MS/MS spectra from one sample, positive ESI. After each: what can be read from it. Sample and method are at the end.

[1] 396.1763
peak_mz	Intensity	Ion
74.060	4.2	C3H8NO+
84.044	10.5	C4H6NO+
86.096	5.3	C5H12N+
102.055	11.6	C4H8NO2+
120.081	100.0	C8H10N+
186.092	4.3	C12H12NO+
213.087	4.6	C9H13N2O4+
231.097	6.5	C9H15N2O5+
249.123	19.7	C13H17N2O3+
277.118	17.6	C14H17N2O4+
Result: [M+H]+ of C18H25N3O7; a weak lead is Phe-Glu-Thr, CC(O)C(NC(=O)C(CCC(=O)O)NC(=O)C(N)Cc1ccccc1)C(=O)O or something close to it. (p = 0.52). Observed at 3.2 min.
Chance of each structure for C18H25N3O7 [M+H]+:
  Phe-Glu-Thr, CC(O)C(NC(=O)C(CCC(=O)O)NC(=O)C(N)Cc1ccccc1)C(=O)O: 40%
  Glu-Phe-Thr, CC(O)C(NC(=O)C(Cc1ccccc1)NC(=O)C(N)CCC(=O)O)C(=O)O: 20%
  none of these: 40%

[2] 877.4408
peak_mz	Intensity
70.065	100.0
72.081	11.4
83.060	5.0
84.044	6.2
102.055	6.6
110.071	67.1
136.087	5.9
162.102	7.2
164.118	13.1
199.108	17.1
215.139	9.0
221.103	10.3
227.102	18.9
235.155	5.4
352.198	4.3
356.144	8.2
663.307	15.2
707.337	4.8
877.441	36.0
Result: Fragments with one fitting formula: 164.118 C9H14N3+, 162.102 C9H12N3+, 136.087 C7H10N3+, 110.071 C5H8N3+, 102.055 C4H8NO2+, 84.044 C4H6NO+, 72.081 C4H10N+, 70.065 C4H8N+. Formula: undetermined. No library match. Observed at 3.2 min.

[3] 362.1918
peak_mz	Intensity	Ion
56.050	20.6	C3H6N+
58.065	8.2	C3H8N+
70.065	13.6	C4H8N+
72.081	9.4	C4H10N+
74.060	73.2	C3H8NO+
84.044	51.4	C4H6NO+
84.081	5.1	C5H10N+
85.028	5.7	C4H5O2+
86.096	75.5	C5H12N+
101.071	18.7	C4H9N2O+
102.055	29.8	C4H8NO2+
110.071	10.0	C5H8N3+
112.076	16.2	C6H10NO+
124.076	4.7	C7H10NO+
132.102	42.9	C6H14NO2+
140.071	60.7	C7H10NO2+
158.081	10.0	C7H12NO3+
159.076	5.8	C6H11N2O3+
167.082	5.1	C8H11N2O2+
168.065	15.4	C8H10NO3+
185.092	17.6	C8H13N2O3+
197.129	11.8	C10H17N2O2+
203.102	80.8	C8H15N2O4+
213.087	7.2	C9H13N2O4+
231.097	100.0	C9H15N2O5+
233.150	4.2	C10H21N2O4+
243.133	12.3	C11H19N2O4+
344.180	6.3	C15H26N3O6+ (loss of H2O)
362.190	5.1	C15H28N3O7+ (precursor)
Result: [M+H]+ of C15H27N3O7; a weak lead is Thr-Glu-Ile, CCC(C)C(NC(=O)C(CCC(=O)O)NC(=O)C(N)C(C)O)C(=O)O or something close to it. (p = 0.52). Observed at 3.3 min.
Chance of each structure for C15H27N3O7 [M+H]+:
  Thr-Glu-Leu, CC(C)CC(NC(=O)C(CCC(=O)O)NC(=O)C(N)C(C)O)C(=O)O: 25%
  Thr-Glu-Ile, CCC(C)C(NC(=O)C(CCC(=O)O)NC(=O)C(N)C(C)O)C(=O)O: 9%
  none of these: 66%

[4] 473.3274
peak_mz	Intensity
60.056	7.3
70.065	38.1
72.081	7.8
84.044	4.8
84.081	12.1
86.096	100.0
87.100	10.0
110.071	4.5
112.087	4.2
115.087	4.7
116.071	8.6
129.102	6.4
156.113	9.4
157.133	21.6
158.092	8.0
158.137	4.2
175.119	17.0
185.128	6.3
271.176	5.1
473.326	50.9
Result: Ion C21H42N7O5+, likely [M+H]+ of C21H41N7O5; structure open. The selected precursor is its M+1 isotope peak. (p = 0.74). Observed at 3.3 min.

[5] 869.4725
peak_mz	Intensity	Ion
70.065	100.0	C4H8N+
74.060	9.8	C3H8NO+
84.044	4.5	C4H6NO+
84.081	15.4	C5H10N+
86.096	8.5	C5H12N+
102.055	4.6	C4H8NO2+
116.070	4.1	C5H10NO2+
129.102	7.5	C6H13N2O+
130.087	4.6	C6H12NO2+
140.071	7.6	C7H10NO2+
141.102	5.9	C7H13N2O+
147.113	6.6	C6H15N2O2+
169.097	4.3	C8H13N2O2+
183.149	18.9	C10H19N2O+
203.102	13.7	C8H15N2O4+
211.144	9.7	C11H19N2O2+
231.097	11.7	C9H15N2O5+
244.165	13.6	C11H22N3O3+
325.186	6.0
869.472	35.0	C38H65N10O13+ (precursor)
Result: [M+H]+ of C38H64N10O13; a weak lead is CC(C)CC(NC(=O)C1CCCN1C(=O)C(C)NC(=O)C(CCC(=O)O)NC(=O)C(N)C(C)O)C(=O)NC(CC(N)=O)C(=O)N1CCCC1C(=O)NC(CCCCN)C(=O)O or something close to it. Class: Polypeptides. (p = 0.50). Observed at 3.3 min.
Chance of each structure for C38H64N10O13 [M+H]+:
  CC(C)CC(NC(=O)C1CCCN1C(=O)C(C)NC(=O)C(CCC(=O)O)NC(=O)C(N)C(C)O)C(=O)NC(CC(N)=O)C(=O)N1CCCC1C(=O)NC(CCCCN)C(=O)O: 35%
  CCC(C)C(NC(=O)C1CCCN1C(=O)C(C)NC(=O)C(CCC(=O)O)NC(=O)C(N)C(C)O)C(=O)NC(CC(N)=O)C(=O)N1CCCC1C(=O)NC(CCCCN)C(=O)O (in silico): 3%
  none of these: 62%

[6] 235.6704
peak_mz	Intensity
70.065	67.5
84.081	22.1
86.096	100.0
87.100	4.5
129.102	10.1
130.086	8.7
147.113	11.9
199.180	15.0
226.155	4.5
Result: Formula: undetermined. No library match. Observed at 3.3 min.

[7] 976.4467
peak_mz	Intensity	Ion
60.056	4.4
70.065	76.3	C4H8N+
112.087	5.2	C5H10N3+
115.086	6.5	C5H11N2O+
116.071	4.8	C5H10NO2+
120.081	100.0	C8H10N+
129.066	5.2	C5H9N2O2+
140.081	9.6	C6H10N3O+
158.092	8.4	C6H12N3O2+
175.119	17.0	C6H15N4O2+
177.102	6.2	C10H13N2O+
255.145	11.9	C11H19N4O3+
276.135	4.9	C14H18N3O3+
343.209	11.0
458.236	4.2
976.445	26.1	C41H62N13O15+ (precursor)
Result: [M+H]+ of C41H61N13O15; a weak lead is CC(N)C(=O)NCC(=O)NC(Cc1ccccc1)C(=O)NC(C)C(=O)NCC(=O)NC(CC(=O)O)C(=O)NC(CC(=O)O)C(=O)NC(C)C(=O)N1CCCC1C(=O)NC(CCCN=C(N)N)C(=O)O or something close to it. (p = 0.51). Observed at 3.3 min.
Chance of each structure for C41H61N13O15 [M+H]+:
  CC(N)C(=O)NCC(=O)NC(Cc1ccccc1)C(=O)NC(C)C(=O)NCC(=O)NC(CC(=O)O)C(=O)NC(CC(=O)O)C(=O)NC(C)C(=O)N1CCCC1C(=O)NC(CCCN=C(N)N)C(=O)O: 29%
  none of these: 71%

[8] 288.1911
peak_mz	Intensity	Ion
55.054	7.9	C4H7+
72.081	100.0	C4H10N+
118.086	12.4	C5H12NO2+
143.118	24.4	C7H15N2O+
171.113	36.8	C8H15N2O2+
189.123	16.2	C8H17N2O3+ (loss of C5H9NO)
Result: [M+H]+ of C13H25N3O4; a weak lead is Val-Ala-Val, CC(NC(=O)C(N)C(C)C)C(=O)NC(C(=O)O)C(C)C or something close to it. (p = 0.53). Observed at 3.3 min.
Chance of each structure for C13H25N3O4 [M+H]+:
  Val-Ala-Val, CC(NC(=O)C(N)C(C)C)C(=O)NC(C(=O)O)C(C)C: 53%
  none of these: 47%

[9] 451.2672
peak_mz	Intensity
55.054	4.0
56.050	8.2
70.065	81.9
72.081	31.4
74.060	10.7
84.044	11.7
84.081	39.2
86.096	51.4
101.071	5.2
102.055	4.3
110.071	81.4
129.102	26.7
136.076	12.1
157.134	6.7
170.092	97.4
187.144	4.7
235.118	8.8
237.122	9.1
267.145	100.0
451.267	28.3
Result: Fragments with one fitting formula: 170.092 C7H12N3O2+, 157.134 C8H17N2O+, 136.076 C8H10NO+, 129.102 C6H13N2O+, 110.071 C5H8N3+, 101.071 C4H9N2O+, 86.096 C5H12N+, 84.081 C5H10N+, 84.044 C4H6NO+, 74.060 C3H8NO+, 72.081 C4H10N+, 70.065 C4H8N+, 56.050 C3H6N+. Formula: undetermined. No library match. Observed at 3.3 min.

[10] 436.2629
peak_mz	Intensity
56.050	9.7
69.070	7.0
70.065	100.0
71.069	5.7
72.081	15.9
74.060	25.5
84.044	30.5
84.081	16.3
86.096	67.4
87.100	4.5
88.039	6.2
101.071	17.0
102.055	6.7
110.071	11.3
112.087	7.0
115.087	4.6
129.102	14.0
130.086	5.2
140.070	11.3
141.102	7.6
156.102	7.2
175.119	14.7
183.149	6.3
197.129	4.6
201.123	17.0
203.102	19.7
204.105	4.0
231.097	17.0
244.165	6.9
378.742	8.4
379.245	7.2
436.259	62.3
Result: Fragments with one fitting formula: 156.102 C8H14NO2+, 141.102 C7H13N2O+, 140.070 C7H10NO2+, 130.086 C6H12NO2+, 129.102 C6H13N2O+, 112.087 C5H10N3+, 110.071 C5H8N3+, 102.055 C4H8NO2+, 101.071 C4H9N2O+, 88.039 C3H6NO2+, 86.096 C5H12N+, 84.081 C5H10N+, 84.044 C4H6NO+, 74.060 C3H8NO+, 72.081 C4H10N+, 70.065 C4H8N+, 69.070 C5H9+, 56.050 C3H6N+. Formula: undetermined. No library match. Observed at 3.4 min.

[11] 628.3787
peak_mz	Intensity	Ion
55.054	3.8	C4H7+
60.045	7.0	C2H6NO+
69.070	3.2	C5H9+
70.065	69.6	C4H8N+
72.081	49.8	C4H10N+
84.044	10.8	C4H6NO+
84.081	21.4	C5H10N+
86.096	41.7	C5H12N+
87.055	8.0	C3H7N2O+
102.055	5.0	C4H8NO2+
110.071	6.9	C5H8N3+
112.087	12.2	C5H10N3+
113.071	3.2	C5H9N2O+
115.086	10.4	C5H11N2O+
116.070	12.2	C5H10NO2+
128.107	6.3	C7H14NO+
129.102	14.4	C6H13N2O+
136.076	2.9	C8H10NO+
140.082	2.8	C6H10N3O+
155.081	3.7	C7H11N2O2+
157.097	5.4	C7H13N2O2+
158.092	4.0	C6H12N3O2+
172.108	3.6	C7H14N3O2+
173.128	44.0	C8H17N2O2+
197.103	3.9	C8H13N4O2+
201.123	17.2	C9H17N2O3+
255.145	3.6	C11H19N4O3+
296.172	3.1	C13H22N5O3+
531.327	2.8
619.820	3.0
628.377	100.0	C27H50N9O8+ (precursor)
Result: Tentative composition C27H50N9O8+. (p = 0.69). Observed at 3.4 min.

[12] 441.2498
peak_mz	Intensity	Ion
70.065	21.8	C4H8N+
72.081	4.6	C4H10N+
84.081	32.9	C5H10N+
86.096	5.9	C5H12N+
110.071	7.2	C5H8N3+
116.070	5.0	C5H10NO2+
120.081	100.0	C8H10N+
129.102	15.6	C6H13N2O+
130.086	16.4	C6H12NO2+
147.113	20.5	C6H15N2O2+
267.148	6.5	C17H19N2O+
294.180	4.8	C15H24N3O3+
441.249	28.2	C24H33N4O4+ (precursor)
Result: [M+H]+ of C24H32N4O4; probably phenylalanylphenylalanyllysine, NCCCCC(NC(=O)C(Cc1ccccc1)NC(=O)C(N)Cc1ccccc1)C(=O)O or a near isomer. Class: Polypeptides. (p = 0.77). Observed at 3.4 min.
Chance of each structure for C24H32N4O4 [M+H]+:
  phenylalanylphenylalanyllysine, NCCCCC(NC(=O)C(Cc1ccccc1)NC(=O)C(N)Cc1ccccc1)C(=O)O: 77%
  none of these: 23%

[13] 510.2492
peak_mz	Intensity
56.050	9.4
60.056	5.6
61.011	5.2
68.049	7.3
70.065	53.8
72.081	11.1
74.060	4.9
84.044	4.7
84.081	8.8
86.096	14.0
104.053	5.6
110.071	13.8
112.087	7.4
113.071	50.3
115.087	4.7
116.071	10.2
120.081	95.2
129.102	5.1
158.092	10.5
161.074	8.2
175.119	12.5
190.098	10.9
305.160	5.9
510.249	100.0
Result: Fragments with one fitting formula: 158.092 C6H12N3O2+, 129.102 C6H13N2O+, 120.081 C8H10N+, 116.071 C5H10NO2+, 113.071 C5H9N2O+, 112.087 C5H10N3+, 110.071 C5H8N3+, 86.096 C5H12N+, 84.081 C5H10N+, 74.060 C3H8NO+, 72.081 C4H10N+, 70.065 C4H8N+, 68.049 C4H6N+, 56.050 C3H6N+. Ranked ion formulas (unconfirmed): C30H32N5O3+ (90% of fragment height); C22H36N7O5S+ (100% of fragment height). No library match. Observed at 3.4 min.

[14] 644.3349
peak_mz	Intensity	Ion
56.050	3.1	C3H6N+
60.056	7.5
70.029	3.4	C3H4NO+
70.065	71.6	C4H8N+
72.081	12.8	C4H10N+
84.044	15.5	C4H6NO+
84.081	17.6	C5H10N+
86.060	14.2	C4H8NO+
86.096	47.2	C5H12N+
87.055	42.2	C3H7N2O+
88.039	2.9	C3H6NO2+
102.055	7.1	C4H8NO2+
110.071	10.7	C5H8N3+
112.087	6.0	C5H10N3+
113.071	3.3	C5H9N2O+
114.055	32.5	C5H8NO2+
115.086	5.4	C5H11N2O+
116.071	11.0	C5H10NO2+
120.081	3.4	C8H10N+
129.102	8.3	C6H13N2O+
130.097	3.0	C5H12N3O+
141.102	3.5	C7H13N2O+
155.081	3.3	C7H11N2O2+
158.092	7.3	C6H12N3O2+
175.119	14.1	C6H15N4O2+
183.112	4.0	C9H15N2O2+
183.149	3.0	C10H19N2O+
200.139	3.8	C9H18N3O2+
228.098	13.1	C9H14N3O4+
269.123	3.3
343.196	4.0	C14H31O9+
644.333	100.0	C26H46N9O10+ (precursor)
Result: Tentative composition C26H46N9O10+. (p = 0.77). Observed at 3.4 min.

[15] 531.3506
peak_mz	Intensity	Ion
69.070	5.0	C5H9+
70.065	20.3	C4H8N+
72.081	29.6	C4H10N+
74.060	6.9	C3H8NO+
84.044	8.3	C4H6NO+
84.081	10.8	C5H10N+
86.096	100.0	C5H12N+
128.107	4.5	C7H14NO+
129.102	6.3	C6H13N2O+
130.050	13.2	C5H8NO3+
147.076	19.8	C5H11N2O3+
147.113	4.5	C6H15N2O2+
173.128	5.4	C8H17N2O2+
183.113	8.3	C9H15N2O2+
187.144	4.5	C9H19N2O2+
201.123	5.7	C9H17N2O3+
218.113	18.6	C8H16N3O4+
272.159	5.3	C12H22N3O4+
296.196	11.1	C15H26N3O3+
314.206	5.6	C15H28N3O4+
331.197	4.9	C14H27N4O5+
385.244	11.1	C18H33N4O5+
531.353	24.6	C24H47N6O7+ (precursor)
Result: Ion C24H47N6O7+, likely [M+H]+ of C24H46N6O7; structure open. Class: Polypeptides. This scan alone may not settle the call. (p = 0.89). Observed at 3.4 min.

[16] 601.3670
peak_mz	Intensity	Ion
69.070	3.9	C5H9+
70.065	27.9	C4H8N+
72.081	10.1	C4H10N+
84.044	5.7	C4H6NO+
84.081	37.6	C5H10N+
86.096	77.8	C5H12N+
87.055	5.9	C3H7N2O+
110.071	3.9	C5H8N3+
129.102	28.9	C6H13N2O+
130.086	12.1	C6H12NO2+
138.091	4.8	C8H12NO+
141.102	11.9	C7H13N2O+
143.118	10.1	C7H15N2O+
147.113	8.9	C6H15N2O2+
155.081	3.4	C7H11N2O2+
155.118	10.3	C8H15N2O+
169.097	9.2	C8H13N2O2+
180.113	4.0	C9H14N3O+
183.113	7.8	C9H15N2O2+
186.123	5.5	C8H16N3O2+
187.107	4.4	C8H15N2O3+
200.139	16.8	C9H18N3O2+
204.134	21.9	C8H18N3O3+
211.107	34.9	C10H15N2O3+
226.118	10.0	C10H16N3O3+
228.134	39.8	C10H18N3O3+
268.128	4.9	C12H18N3O4+
285.155	17.3	C12H21N4O4+
317.217	4.2
374.238	6.3
398.240	3.6	C18H32N5O5+
584.339	3.7	C26H46N7O8+ (loss of NH3)
601.366	100.0	C26H49N8O8+ (precursor)
Result: Ion C26H49N8O8+, likely [M+H]+ of C26H48N8O8; structure open. (p = 0.85). Observed at 3.4 min.

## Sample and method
Sample origin: Mus musculus
Acquired on: Q Exactive
Preparation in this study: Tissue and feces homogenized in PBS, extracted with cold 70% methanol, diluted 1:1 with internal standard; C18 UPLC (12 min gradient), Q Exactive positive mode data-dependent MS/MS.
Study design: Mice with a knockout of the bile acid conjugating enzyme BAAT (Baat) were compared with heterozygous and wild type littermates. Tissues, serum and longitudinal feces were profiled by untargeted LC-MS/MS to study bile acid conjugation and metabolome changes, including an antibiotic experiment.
Run details: genotype: Baat knockout; material: jejunum; extract: 70% methanol
Title: BAAT knockout mouse metabolome
MassIVE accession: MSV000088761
